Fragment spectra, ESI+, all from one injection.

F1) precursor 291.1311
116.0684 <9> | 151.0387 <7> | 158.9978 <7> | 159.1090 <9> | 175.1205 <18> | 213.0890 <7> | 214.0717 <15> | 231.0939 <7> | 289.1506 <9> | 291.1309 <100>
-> Tentative composition C10H19N4O6+. This scan alone may not settle the call. RT = 20 s

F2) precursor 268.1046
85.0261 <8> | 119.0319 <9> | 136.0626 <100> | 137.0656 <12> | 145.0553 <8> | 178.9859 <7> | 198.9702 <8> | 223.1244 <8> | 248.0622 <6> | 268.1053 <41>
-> Likely Adenosine, Nc1ncnc2c1ncn2C1OC(CO)C(O)C1O (C10H13N5O4, [M+H]+). RT = 20 s.
Ranked candidates for C10H13N5O4 [M+H]+: Adenosine, Nc1ncnc2c1ncn2C1OC(CO)C(O)C1O, p=0.73; none of these, p=0.27

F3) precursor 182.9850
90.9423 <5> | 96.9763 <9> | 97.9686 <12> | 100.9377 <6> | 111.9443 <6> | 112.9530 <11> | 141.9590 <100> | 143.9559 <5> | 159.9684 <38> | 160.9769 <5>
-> Likely inorganic or metal-containing ion. RT = 22 s

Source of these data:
Sample origin: Citrus sinensis
MS platform: maXis 4G
Material: leaf
Extract: ethanol
Strain: Valencia orange
Study: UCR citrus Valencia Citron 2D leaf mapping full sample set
